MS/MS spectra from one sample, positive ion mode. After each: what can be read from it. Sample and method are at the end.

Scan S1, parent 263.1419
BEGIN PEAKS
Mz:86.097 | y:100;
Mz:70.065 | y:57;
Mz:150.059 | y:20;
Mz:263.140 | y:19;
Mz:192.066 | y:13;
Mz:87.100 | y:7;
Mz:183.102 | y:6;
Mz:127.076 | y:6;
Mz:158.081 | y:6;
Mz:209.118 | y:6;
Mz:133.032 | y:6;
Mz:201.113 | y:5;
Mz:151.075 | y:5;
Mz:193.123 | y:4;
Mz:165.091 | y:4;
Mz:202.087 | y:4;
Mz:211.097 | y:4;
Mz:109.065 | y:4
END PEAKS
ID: [M+H]+ of C11H22N2O3S; a weak lead is Leu-met, CSCCC(NC(=O)C(N)CC(C)C)C(=O)O or something close to it. Likely class: Carboxylic acids and derivatives. RT 80 s.
Assigned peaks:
  183.102: C10H15O3+ (CH8N2S lost)
  165.091: C10H13O2+ (CH10N2OS lost)
  158.081: C7H12NO3+
  151.075: C9H11O2+
  150.059: C5H12NO2S+
  133.032: C5H9O2S+
  127.076: C7H11O2+
  86.097: C5H12N+
  70.065: C4H8N+

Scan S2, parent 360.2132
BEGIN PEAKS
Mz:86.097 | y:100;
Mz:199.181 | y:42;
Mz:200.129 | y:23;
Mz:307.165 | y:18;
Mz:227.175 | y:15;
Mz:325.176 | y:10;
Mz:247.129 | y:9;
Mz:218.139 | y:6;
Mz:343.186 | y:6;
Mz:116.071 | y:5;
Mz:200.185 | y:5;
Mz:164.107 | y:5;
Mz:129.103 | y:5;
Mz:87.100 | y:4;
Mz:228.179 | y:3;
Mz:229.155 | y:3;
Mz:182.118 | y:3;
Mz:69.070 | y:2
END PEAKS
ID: [M+H]+ of C16H29N3O6; a weak lead is Leu-Leu-Asp, CC(C)CC(N)C(=O)NC(CC(C)C)C(=O)NC(CC(=O)O)C(=O)O or something close to it. RT 82 s.
Assigned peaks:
  343.186: C16H27N2O6+ (NH3 lost)
  325.176: C16H25N2O5+ (H2O + NH3 lost)
  307.165: C16H23N2O4+ (2 H2O + NH3 lost)
  247.129: C10H19N2O5+
  227.175: C12H23N2O2+
  218.139: C10H20NO4+
  200.129: C10H18NO3+
  199.181: C11H23N2O+
  164.107: C10H14NO+
  129.103: C6H13N2O+
  116.071: C5H10NO2+
  86.097: C5H12N+
Structure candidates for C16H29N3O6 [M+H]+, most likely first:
  Leu-Leu-Asp, CC(C)CC(N)C(=O)NC(CC(C)C)C(=O)NC(CC(=O)O)C(=O)O (0.30)
  Leu-Ile-Asp, CCC(C)C(NC(=O)C(N)CC(C)C)C(=O)NC(CC(=O)O)C(=O)O (0.07)
  Ile-Leu-Asp, CCC(C)C(N)C(=O)NC(CC(C)C)C(=O)NC(CC(=O)O)C(=O)O (0.05)
  Ile-Ile-Asp, CCC(C)C(N)C(=O)NC(C(=O)NC(CC(=O)O)C(=O)O)C(C)CC (0.05)
  none of these (0.53)

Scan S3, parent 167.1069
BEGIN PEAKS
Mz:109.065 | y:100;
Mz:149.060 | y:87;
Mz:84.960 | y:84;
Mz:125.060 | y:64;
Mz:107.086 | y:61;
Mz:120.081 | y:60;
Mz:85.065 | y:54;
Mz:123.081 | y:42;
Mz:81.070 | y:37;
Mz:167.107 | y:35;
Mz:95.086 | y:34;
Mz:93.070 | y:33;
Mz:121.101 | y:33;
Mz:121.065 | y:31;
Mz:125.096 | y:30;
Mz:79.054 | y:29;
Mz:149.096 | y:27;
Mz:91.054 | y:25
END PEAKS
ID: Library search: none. No confident formula. Neutral losses: C2H2O to 125.096, C3H6 to 125.060, C2H6O to 121.065, C2H4O2 to 107.086. By mass alone: 149.096 C10H13O+, 125.096 C8H13O+, 125.060 C7H9O2+, 123.081 C8H11O+, 121.065 C8H9O+, 120.081 C8H10N+, 109.065 C7H9O+, 107.086 C8H11+, 95.086 C7H11+, 93.070 C7H9+, 91.054 C7H7+, 85.065 C5H9O+, 81.070 C6H9+, 79.054 C6H7+. Possible markers: 120.081 (phenylalanine immonium), 91.054 (benzyl or tropylium). RT 68 s.

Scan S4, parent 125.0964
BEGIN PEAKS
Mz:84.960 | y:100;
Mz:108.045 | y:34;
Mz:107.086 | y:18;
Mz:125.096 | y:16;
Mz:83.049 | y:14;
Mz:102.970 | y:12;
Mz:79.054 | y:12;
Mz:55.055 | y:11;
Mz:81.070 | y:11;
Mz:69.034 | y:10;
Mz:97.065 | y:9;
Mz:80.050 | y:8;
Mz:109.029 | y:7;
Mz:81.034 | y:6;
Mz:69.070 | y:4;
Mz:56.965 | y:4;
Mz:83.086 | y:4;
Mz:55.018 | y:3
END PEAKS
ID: Ion C8H13O+, likely [M+H]+ of C8H12O; structure open. Much of the strong signal is not assigned to this ion. RT 73 s.

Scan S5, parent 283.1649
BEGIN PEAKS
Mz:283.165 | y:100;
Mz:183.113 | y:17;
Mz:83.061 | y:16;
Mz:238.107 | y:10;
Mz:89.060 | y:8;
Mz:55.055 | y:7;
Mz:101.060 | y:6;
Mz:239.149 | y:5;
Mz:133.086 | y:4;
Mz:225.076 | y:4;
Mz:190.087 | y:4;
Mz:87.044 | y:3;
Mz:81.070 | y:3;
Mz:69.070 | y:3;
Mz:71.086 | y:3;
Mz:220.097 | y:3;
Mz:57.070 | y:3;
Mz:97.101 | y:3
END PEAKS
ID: Best ion formula, uncertain: C14H23N2O4+. Another ion of the same compound would help confirm this. RT 77 s.
Assigned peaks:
  283.165: precursor
  238.107: C12H16NO4+ (C2H7N lost)
  220.097: C12H14NO3+ (C2H9NO lost)
  190.087: C11H12NO2+ (C3H11NO2 lost)
  183.113: C9H15N2O2+
  101.060: C5H9O2+
  97.101: C7H13+
  87.044: C4H7O2+
  83.061: C4H7N2+
  81.070: C6H9+
  71.086: C5H11+
  69.070: C5H9+
  57.070: C4H9+
  55.055: C4H7+

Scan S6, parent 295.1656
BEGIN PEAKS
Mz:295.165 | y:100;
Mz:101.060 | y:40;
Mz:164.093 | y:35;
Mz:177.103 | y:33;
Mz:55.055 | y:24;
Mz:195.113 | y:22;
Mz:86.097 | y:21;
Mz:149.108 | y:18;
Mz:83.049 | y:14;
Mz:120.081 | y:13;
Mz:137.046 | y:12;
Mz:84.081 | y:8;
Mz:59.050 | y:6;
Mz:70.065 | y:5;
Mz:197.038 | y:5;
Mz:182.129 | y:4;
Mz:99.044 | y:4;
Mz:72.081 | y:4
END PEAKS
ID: [M+H]+ of C15H22N2O4; a weak lead is Ile-Tyr, CCC(C)C(N)C(=O)NC(Cc1ccc(O)cc1)C(=O)O or something close to it. Likely class: Carboxylic acids and derivatives. A better scan would help confirm this. RT 63 s.
Assigned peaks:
  295.165: precursor
  195.113: C10H15N2O2+
  177.103: C10H13N2O+
  149.108: C9H13N2+
  120.081: C8H10N+
  101.060: C5H9O2+
  99.044: C5H7O2+
  86.097: C5H12N+
  84.081: C5H10N+
  83.049: C5H7O+
  72.081: C4H10N+
  70.065: C4H8N+
  59.050: C3H7O+
  55.055: C4H7+
Structure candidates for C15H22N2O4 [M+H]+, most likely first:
  H-Leu-Tyr-OH, CC(C)CC(N)C(=O)NC(Cc1ccc(O)cc1)C(=O)O (0.15)
  Ile-Tyr, CCC(C)C(N)C(=O)NC(Cc1ccc(O)cc1)C(=O)O (0.09)
  none of these (0.76)

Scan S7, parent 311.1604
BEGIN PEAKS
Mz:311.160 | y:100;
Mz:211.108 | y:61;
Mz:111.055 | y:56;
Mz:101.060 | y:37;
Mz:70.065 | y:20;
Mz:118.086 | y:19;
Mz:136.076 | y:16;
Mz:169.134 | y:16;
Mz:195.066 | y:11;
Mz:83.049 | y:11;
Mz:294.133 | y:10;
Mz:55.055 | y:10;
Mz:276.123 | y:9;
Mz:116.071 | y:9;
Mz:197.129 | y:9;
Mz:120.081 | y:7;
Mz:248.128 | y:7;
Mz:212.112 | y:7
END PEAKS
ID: Best ion formula, uncertain: C15H23N2O5+. This spectrum alone may not be enough to confirm it. RT 61 s.
Assigned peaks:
  311.160: precursor
  294.133: C15H20NO5+ (NH3 lost)
  276.123: C15H18NO4+ (H2O + NH3 lost)
  248.128: C14H18NO3+ (CH5NO2 lost)
  211.108: C10H15N2O3+
  197.129: C10H17N2O2+
  195.066: C10H11O4+
  169.134: C9H17N2O+
  136.076: C8H10NO+
  120.081: C8H10N+
  118.086: C5H12NO2+
  116.071: C5H10NO2+
  111.055: C5H7N2O+
  101.060: C5H9O2+
  83.049: C5H7O+
  70.065: C4H8N+
  55.055: C4H7+

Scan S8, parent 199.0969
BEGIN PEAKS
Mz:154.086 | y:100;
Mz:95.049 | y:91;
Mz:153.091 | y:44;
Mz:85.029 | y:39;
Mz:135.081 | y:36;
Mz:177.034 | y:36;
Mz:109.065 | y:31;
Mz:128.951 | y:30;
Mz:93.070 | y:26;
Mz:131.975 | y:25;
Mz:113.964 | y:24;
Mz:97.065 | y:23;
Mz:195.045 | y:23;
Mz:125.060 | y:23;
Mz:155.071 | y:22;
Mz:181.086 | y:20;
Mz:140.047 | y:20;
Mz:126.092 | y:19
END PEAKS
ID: Ion C10H15O4+, likely [M+H]+ of C10H14O4; structure open. RT 76 s.
Assigned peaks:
  181.086: C10H13O3+ (H2O lost)
  155.071: C8H11O3+ (C2H4O lost)
  153.091: C9H13O2+ (CH2O2 lost)
  140.047: C7H8O3+•
  135.081: C9H11O+ (CH2O2 + H2O lost)
  125.060: C7H9O2+ (C3H6O2 lost)
  109.065: C7H9O+ (C3H6O3 lost)
  97.065: C6H9O+
  95.049: C6H7O+
  93.070: C7H9+
  85.029: C4H5O2+

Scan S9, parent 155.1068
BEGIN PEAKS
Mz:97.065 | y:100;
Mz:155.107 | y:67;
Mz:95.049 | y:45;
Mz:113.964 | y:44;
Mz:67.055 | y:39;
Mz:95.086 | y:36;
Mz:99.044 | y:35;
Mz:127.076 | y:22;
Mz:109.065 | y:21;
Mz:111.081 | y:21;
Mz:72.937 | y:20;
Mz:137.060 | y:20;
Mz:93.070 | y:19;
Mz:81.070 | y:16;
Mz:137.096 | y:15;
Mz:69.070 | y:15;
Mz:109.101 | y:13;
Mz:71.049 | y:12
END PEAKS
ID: Ion C9H15O2+, likely [M+H]+ of C9H14O2; structure open. RT 77 s.
Assigned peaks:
  155.107: precursor
  137.096: C9H13O+ (H2O lost)
  127.076: C7H11O2+ (C2H4 lost)
  111.081: C7H11O+ (C2H4O lost)
  109.101: C8H13+ (CH2O2 lost)
  109.065: C7H9O+ (C2H6O lost)
  99.044: C5H7O2+ (C4H8 lost)
  97.065: C6H9O+ (C3H6O lost)
  95.086: C7H11+ (C2H4O2 lost)
  95.049: C6H7O+ (C3H8O lost)
  93.070: C7H9+ (C2H6O2 lost)
  81.070: C6H9+ (C3H6O2 lost)
  71.049: C4H7O+ (C5H8O lost)
  69.070: C5H9+ (C4H6O2 lost)
  67.055: C5H7+ (C4H8O2 lost)

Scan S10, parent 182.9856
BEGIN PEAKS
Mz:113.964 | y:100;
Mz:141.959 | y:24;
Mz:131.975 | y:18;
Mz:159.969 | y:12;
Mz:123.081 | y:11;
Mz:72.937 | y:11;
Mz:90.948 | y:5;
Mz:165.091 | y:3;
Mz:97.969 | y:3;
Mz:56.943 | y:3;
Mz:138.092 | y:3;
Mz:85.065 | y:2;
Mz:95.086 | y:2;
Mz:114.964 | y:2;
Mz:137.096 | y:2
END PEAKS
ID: Reads as inorganic or metal-containing ion. RT 83 s.

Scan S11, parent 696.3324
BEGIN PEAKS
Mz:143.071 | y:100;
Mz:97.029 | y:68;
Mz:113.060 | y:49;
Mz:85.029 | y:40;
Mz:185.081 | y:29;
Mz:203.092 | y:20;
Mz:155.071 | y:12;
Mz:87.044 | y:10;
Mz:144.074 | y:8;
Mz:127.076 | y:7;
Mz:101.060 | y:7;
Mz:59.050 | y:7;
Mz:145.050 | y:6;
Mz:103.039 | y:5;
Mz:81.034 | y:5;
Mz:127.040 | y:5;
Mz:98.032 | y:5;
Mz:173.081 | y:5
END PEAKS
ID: Ion C27H54NO19+, likely [M+NH4]+ of C27H50O19; structure open. RT 67 s.
Assigned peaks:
  203.092: C9H15O5+
  185.081: C9H13O4+
  173.081: C8H13O4+
  155.071: C8H11O3+
  145.050: C6H9O4+
  143.071: C7H11O3+
  127.076: C7H11O2+
  127.040: C6H7O3+
  113.060: C6H9O2+
  103.039: C4H7O3+
  101.060: C5H9O2+
  97.029: C5H5O2+
  87.044: C4H7O2+
  85.029: C4H5O2+
  81.034: C5H5O+
  59.050: C3H7O+

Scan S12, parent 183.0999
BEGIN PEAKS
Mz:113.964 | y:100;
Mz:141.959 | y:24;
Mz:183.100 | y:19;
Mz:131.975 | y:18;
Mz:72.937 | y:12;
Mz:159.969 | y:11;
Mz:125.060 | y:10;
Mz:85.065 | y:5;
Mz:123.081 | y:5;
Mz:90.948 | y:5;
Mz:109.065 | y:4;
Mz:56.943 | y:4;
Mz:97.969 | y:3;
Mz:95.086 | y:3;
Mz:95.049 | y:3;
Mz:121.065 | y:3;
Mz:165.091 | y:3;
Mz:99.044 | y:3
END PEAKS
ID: Reads as inorganic or metal-containing ion. A better scan would help confirm this. RT 64 s.

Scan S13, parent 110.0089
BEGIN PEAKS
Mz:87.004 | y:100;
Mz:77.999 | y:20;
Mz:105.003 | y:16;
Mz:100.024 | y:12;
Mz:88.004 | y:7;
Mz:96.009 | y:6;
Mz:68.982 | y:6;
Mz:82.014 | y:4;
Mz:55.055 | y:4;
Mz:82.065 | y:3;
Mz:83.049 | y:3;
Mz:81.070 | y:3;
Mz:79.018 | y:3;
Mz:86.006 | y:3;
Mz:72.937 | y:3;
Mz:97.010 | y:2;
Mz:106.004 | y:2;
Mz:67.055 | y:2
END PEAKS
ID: Likely magnesium adduct ion: MgC3H4NO2+. RT 69 s.

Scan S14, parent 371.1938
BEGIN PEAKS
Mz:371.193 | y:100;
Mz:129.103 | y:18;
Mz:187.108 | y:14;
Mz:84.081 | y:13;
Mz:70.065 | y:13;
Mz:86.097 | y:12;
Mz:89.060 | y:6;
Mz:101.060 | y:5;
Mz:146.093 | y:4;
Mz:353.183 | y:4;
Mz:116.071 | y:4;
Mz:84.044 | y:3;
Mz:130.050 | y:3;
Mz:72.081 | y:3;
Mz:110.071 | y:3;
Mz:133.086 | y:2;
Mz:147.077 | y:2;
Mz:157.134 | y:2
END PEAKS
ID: Best ion formula, uncertain: C16H27N4O6+. A better scan would help confirm this. RT 78 s.
Assigned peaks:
  371.193: precursor
  353.183: C16H25N4O5+ (H2O lost)
  187.108: C8H15N2O3+
  157.134: C8H17N2O+
  147.077: C5H11N2O3+
  146.093: C5H12N3O2+
  133.086: C6H13O3+
  130.050: C5H8NO3+
  129.103: C6H13N2O+
  116.071: C5H10NO2+
  110.071: C5H8N3+
  101.060: C5H9O2+
  89.060: C4H9O2+
  86.097: C5H12N+
  84.081: C5H10N+
  84.044: C4H6NO+
  72.081: C4H10N+
  70.065: C4H8N+

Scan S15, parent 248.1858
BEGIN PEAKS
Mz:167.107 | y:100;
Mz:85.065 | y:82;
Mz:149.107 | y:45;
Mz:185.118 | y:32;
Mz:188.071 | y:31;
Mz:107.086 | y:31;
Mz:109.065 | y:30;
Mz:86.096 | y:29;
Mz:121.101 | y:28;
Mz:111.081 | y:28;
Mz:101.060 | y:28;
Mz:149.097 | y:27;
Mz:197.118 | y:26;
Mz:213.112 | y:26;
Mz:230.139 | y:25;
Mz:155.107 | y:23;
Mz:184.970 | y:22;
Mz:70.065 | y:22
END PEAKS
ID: Best ion formula, uncertain: C12H26NO4+. RT 64 s.
Assigned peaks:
  185.118: C10H17O3+ (C2H9NO lost)
  167.107: C10H15O2+ (C2H11NO2 lost)
  155.107: C9H15O2+ (C3H11NO2 lost)
  149.097: C10H13O+ (C2H13NO3 lost)
  111.081: C7H11O+
  109.065: C7H9O+
  107.086: C8H11+
  101.060: C5H9O2+
  86.096: C5H12N+
  85.065: C5H9O+
  70.065: C4H8N+
Structure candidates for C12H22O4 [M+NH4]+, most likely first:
  10-ethoxy-10-oxodecanoic acid, CCOC(=O)CCCCCCCCC(=O)O (0.13)
  none of these (0.87)

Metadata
Sample origin: Homo sapiens
Acquired on: Q Exactive
Study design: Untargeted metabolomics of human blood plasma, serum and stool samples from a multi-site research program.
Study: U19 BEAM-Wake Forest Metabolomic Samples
